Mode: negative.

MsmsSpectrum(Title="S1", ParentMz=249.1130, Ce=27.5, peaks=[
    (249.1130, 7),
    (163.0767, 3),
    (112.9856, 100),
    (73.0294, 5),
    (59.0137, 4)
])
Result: Best ion formula, uncertain: C14H17O4-. Much of the strong signal is not assigned to this ion.

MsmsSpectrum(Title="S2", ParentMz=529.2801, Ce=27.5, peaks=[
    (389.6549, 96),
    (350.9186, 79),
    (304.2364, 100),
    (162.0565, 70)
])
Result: Best ion formula, uncertain: C30H41O8-. This scan alone may not settle the call. Much of the strong signal is not assigned to this ion.

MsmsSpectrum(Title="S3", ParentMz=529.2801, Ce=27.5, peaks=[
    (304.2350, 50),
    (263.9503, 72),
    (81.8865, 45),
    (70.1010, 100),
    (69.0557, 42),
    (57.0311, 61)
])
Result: Best ion formula, uncertain: C30H41O8-. Much of the strong signal is not assigned to this ion.

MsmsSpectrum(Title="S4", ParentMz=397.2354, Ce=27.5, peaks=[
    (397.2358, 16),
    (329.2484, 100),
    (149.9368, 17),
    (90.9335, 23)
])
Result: Likely the lipid FA 22:5 (C22H34O2, [M-H+HCOONa]-). This ion alone may not settle the call.
Peaks:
329.2484: C22H33O2- loss of CHNaO2
397.2358: precursor

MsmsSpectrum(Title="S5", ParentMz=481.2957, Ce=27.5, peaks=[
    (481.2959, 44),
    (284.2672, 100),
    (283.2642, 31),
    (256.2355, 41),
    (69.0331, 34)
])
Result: Best ion formula, uncertain: C30H41O5-. This scan alone may not settle the call. Much of the strong signal is not assigned to this ion.

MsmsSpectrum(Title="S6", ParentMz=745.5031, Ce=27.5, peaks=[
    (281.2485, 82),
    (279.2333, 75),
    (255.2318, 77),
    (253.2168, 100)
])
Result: Best ion formula, uncertain: C40H74O10P-.
Peaks:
253.2168: C16H29O2-
255.2318: C16H31O2-
279.2333: C18H31O2-
281.2485: C18H33O2-

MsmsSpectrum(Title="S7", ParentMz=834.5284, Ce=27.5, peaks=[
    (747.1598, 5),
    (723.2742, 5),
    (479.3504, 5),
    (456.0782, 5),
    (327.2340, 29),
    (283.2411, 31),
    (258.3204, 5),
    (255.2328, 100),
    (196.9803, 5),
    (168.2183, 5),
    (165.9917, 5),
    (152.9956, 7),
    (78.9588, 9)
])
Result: A weak lead: PS 40:6, C46H78NO10P, [M-H]-.
Peaks:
78.9588: O3P-
152.9956: C3H6O5P-
165.9917: C3H5NO5P-
255.2328: C16H31O2-
479.3504: C25H52O6P-

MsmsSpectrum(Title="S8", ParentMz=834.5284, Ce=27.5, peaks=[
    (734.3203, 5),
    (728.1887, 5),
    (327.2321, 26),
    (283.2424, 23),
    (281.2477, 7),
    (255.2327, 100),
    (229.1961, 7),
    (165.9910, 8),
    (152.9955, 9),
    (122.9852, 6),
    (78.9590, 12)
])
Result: A weak lead: PS 40:6, C46H78NO10P, [M-H]-.
Peaks:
78.9590: O3P-
122.9852: C2H4O4P-
152.9955: C3H6O5P-
165.9910: C3H5NO5P-
229.1961: C17H25-
255.2327: C16H31O2-
281.2477: C18H33O2-
283.2424: C21H31-
327.2321: C22H31O2-

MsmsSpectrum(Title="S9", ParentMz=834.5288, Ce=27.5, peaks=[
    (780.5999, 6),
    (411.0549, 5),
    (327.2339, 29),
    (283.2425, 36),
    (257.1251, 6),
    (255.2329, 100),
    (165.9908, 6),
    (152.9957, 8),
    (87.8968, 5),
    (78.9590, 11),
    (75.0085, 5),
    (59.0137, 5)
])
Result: A weak lead: PS 40:6, C46H78NO10P, [M-H]-.
Peaks:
59.0137: C2H3O2-
75.0085: C2H3O3-
78.9590: O3P-
152.9957: C3H6O5P-
165.9908: C3H5NO5P-
255.2329: C16H31O2-
283.2425: C21H31-

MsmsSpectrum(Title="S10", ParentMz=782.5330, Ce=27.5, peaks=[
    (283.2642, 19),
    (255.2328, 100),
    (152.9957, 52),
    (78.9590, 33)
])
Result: Tentatively CCC=CCC=CCC=CCCCCCCCC(=O)NCCOP(=O)(O)OCC(COC(=O)CCCCCCCCCCCCCCC)OC(=O)CCC or a related isomer (C43H78NO9P, [M-H]-). Likely class: Glycerophospholipids.
Peaks:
78.9590: O3P-
152.9957: C3H6O5P-
255.2328: C16H31O2-
283.2642: C18H35O2-

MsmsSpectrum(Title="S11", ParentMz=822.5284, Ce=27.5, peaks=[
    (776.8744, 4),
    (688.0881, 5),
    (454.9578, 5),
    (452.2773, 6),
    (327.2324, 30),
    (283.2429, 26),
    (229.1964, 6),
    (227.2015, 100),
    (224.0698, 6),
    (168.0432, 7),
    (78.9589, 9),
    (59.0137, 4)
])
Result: A weak lead: PC 36:6, C44H76NO8P, [M+HCOO]-.
Peaks:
78.9589: O3P-
168.0432: C4H11NO4P-
224.0698: C7H15NO5P-
227.2015: C14H27O2-
229.1964: C17H25-
283.2429: C21H31-
327.2324: C22H31O2-
452.2773: C21H43NO7P-

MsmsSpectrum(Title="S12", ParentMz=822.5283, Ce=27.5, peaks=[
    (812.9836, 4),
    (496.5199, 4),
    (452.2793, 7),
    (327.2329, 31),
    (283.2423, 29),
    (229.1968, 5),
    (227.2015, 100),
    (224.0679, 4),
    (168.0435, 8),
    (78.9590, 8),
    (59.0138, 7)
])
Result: A weak lead: PC 36:6, C44H76NO8P, [M+HCOO]-.
Peaks:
59.0138: C2H3O2-
78.9590: O3P-
168.0435: C4H11NO4P-
227.2015: C14H27O2-
229.1968: C17H25-
283.2423: C21H31-
327.2329: C22H31O2-

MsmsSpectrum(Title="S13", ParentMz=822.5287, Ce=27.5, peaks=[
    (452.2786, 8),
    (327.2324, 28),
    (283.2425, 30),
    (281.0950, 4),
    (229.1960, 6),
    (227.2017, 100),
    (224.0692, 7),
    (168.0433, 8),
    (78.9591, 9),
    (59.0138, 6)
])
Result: A weak lead: PC 36:6, C44H76NO8P, [M+HCOO]-.
Peaks:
59.0138: C2H3O2-
78.9591: O3P-
168.0433: C4H11NO4P-
224.0692: C7H15NO5P-
227.2017: C14H27O2-
229.1960: C17H25-
281.0950: C14H18O4P-
283.2425: C21H31-
327.2324: C22H31O2-
452.2786: C21H43NO7P-

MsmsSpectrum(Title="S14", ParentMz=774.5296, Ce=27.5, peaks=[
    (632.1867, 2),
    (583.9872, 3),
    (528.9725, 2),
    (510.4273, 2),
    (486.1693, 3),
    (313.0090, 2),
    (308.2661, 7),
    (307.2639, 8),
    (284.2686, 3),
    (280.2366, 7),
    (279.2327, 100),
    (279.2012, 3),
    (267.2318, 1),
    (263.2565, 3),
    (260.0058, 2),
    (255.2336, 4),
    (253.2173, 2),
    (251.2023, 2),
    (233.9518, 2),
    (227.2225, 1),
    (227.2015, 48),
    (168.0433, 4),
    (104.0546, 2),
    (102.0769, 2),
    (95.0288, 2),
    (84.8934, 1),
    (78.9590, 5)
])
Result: Best ion formula, uncertain: C41H77NO10P-.
Peaks:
78.9590: O3P-
227.2015: C14H27O2-
279.2327: C18H31O2-
307.2639: C20H35O2-

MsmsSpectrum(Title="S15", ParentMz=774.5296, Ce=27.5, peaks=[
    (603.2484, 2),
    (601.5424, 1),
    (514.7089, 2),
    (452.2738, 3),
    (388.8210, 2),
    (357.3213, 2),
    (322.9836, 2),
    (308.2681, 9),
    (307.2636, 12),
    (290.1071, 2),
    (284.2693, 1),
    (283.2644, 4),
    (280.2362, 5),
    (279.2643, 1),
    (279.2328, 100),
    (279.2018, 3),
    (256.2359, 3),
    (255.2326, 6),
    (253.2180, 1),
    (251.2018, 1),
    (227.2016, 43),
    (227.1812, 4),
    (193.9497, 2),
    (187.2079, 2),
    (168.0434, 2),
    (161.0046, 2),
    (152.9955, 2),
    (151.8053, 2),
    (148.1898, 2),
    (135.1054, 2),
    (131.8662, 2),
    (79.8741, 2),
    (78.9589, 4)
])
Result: Best ion formula, uncertain: C41H77NO10P-.
Peaks:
78.9589: O3P-
227.2016: C14H27O2-
255.2326: C16H31O2-
279.2328: C18H31O2-
307.2636: C20H35O2-

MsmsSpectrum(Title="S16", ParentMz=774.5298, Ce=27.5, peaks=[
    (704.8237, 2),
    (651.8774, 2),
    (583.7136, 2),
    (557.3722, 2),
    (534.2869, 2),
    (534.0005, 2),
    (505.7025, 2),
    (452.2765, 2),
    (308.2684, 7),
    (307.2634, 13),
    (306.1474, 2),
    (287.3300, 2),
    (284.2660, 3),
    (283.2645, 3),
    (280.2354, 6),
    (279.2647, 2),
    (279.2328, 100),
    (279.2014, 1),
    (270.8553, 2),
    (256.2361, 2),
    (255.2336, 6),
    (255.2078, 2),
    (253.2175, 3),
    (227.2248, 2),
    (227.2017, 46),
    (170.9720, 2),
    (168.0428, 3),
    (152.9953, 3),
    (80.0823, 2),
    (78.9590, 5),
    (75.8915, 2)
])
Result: Best ion formula, uncertain: C41H77NO10P-.
Peaks:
78.9590: O3P-
227.2017: C14H27O2-
255.2336: C16H31O2-
279.2328: C18H31O2-
307.2634: C20H35O2-
